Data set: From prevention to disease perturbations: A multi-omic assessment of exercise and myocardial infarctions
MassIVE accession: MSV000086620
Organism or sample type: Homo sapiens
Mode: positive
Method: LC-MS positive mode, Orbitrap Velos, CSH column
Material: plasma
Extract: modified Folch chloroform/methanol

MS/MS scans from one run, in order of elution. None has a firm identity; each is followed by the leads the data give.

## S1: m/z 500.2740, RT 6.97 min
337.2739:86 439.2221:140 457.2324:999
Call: Tentatively the lipid LPE 18:2 (C23H44NO7P, [M+Na]+).
Peak assignments: 337.2739 C21H37O3+; 439.2221 C21H37NaO6P+ loss of C2H7NO; 457.2324 C21H39NaO7P+ loss of C2H5N

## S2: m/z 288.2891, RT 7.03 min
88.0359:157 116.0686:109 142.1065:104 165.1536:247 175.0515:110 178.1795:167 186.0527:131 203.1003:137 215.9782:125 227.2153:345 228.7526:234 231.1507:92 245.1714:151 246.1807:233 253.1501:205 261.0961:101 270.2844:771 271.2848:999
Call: Ion formula probably C17H38NO2+.

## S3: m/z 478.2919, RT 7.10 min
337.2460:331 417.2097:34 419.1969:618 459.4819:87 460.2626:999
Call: The ion is C23H45NO7P+. A better scan would help confirm this.

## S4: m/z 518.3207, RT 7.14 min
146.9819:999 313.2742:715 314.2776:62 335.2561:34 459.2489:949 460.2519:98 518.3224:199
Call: Tentatively the lipid LPC 16:0 (C24H50NO7P, [M+Na]+).
Peak assignments: 146.9819 C2H5NaO4P+; 313.2742 C19H37O3+; 459.2489 C21H41NaO7P+ loss of C3H9N; 518.3224 C24H50NNaO7P+ (precursor)

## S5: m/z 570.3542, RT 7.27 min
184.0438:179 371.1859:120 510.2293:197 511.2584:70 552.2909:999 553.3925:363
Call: The ion is C30H53NO7P+. A better scan would help confirm this. Some main peaks are unassigned, so the spectrum may be mixed.

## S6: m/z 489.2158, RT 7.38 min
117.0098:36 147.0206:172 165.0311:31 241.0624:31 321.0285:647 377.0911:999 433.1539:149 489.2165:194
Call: Neutral losses: C4H8 to 433.1539. Ranked ion formulas (unconfirmed): C23H39O7P2+ (score 0.30, explains 100%).

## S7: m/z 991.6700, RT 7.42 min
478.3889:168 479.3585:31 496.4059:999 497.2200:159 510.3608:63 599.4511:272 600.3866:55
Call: The ion is C48H101N2O14P2+. A better scan would help confirm this.
Peak assignments: 478.3889 C29H52NO4+; 599.4511 C34H63O8+; 600.3866 C28H59NO10P+

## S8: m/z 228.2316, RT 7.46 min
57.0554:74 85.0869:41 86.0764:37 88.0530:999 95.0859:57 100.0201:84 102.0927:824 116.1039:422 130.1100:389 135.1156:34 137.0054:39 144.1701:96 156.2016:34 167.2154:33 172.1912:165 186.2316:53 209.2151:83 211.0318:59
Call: Ion formula probably C14H30NO+. A better scan would help confirm this.

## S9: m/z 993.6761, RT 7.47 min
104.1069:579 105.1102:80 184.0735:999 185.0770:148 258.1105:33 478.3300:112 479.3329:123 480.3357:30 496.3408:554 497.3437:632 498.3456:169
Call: Ion formula probably C48H101N2O14P2+. What was isolated is the M+2 isotope of that ion.

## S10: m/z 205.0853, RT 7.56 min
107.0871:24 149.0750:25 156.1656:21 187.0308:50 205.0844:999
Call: Ion formula probably C12H13O3+. A better scan would help confirm this.

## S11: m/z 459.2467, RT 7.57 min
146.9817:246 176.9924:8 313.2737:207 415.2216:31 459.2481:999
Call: [M+Na]+ of C21H41O7P; a weak lead is C=COP(=O)(O)OCC(O)COC(=O)CCCCCCCCCCCCCCC or something close to it. Likely class: Glycerophospholipids.
Candidates for C21H41O7P [M+Na]+, with the chance of each: C=COP(=O)(O)OCC(O)COC(=O)CCCCCCCCCCCCCCC 25%; CCCCCCCCCCCCCCCC(=O)OCC(O)COP1(=O)OCCO1 (in silico) 10%; none of these 65%
Peak assignments: 146.9817 C2H5NaO4P+; 313.2737 C19H37O3+; 415.2216 C19H37NaO6P+ loss of C2H4O; 459.2481 C21H41NaO7P+ (precursor)

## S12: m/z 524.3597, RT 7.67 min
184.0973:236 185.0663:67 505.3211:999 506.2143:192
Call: Ion formula probably C26H53NO7P+. What was isolated is the M+2 isotope of that ion.

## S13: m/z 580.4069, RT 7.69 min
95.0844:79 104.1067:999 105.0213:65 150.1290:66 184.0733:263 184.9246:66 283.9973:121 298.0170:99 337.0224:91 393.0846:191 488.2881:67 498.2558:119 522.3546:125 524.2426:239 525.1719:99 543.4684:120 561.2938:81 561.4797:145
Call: Ion formula probably C28H59N3O7P+. A better scan would help confirm this.
Peak assignments: 104.1067 C5H14NO+; 184.0733 C5H15NO4P+; 522.3546 C26H53NO7P+ loss of C2H6N2

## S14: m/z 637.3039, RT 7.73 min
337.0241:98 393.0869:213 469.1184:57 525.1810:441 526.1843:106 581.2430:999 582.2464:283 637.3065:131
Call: Ion formula probably C33H51O8P2+.
Candidates for C33H50O8P2 [M+H]+, with the chance of each: CC(C)(C)c1ccc(OP2(=O)OCC3(CO2)COP(=O)(Oc2ccc(C(C)(C)C)cc2C(C)(C)C)OC3)c(C(C)(C)C)c1 47%; none of these 53%
Peak assignments: 337.0241 C11H15O8P2+; 393.0869 C15H23O8P2+; 469.1184 C21H27O8P2+; 525.1810 C25H35O8P2+; 581.2430 C29H43O8P2+ loss of C4H8; 637.3065 C33H51O8P2+ (precursor)

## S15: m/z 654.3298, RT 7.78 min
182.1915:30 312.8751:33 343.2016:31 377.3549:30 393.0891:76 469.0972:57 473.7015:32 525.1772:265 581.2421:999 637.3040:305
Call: Ion formula probably C33H54NO8P2+.
Candidates for C33H50O8P2 [M+NH4]+, with the chance of each: CC(C)(C)c1ccc(OP2(=O)OCC3(CO2)COP(=O)(Oc2ccc(C(C)(C)C)cc2C(C)(C)C)OC3)c(C(C)(C)C)c1 33%; none of these 67%
Peak assignments: 581.2421 C29H43O8P2+ loss of C4H11N; 637.3040 C33H51O8P2+ loss of NH3
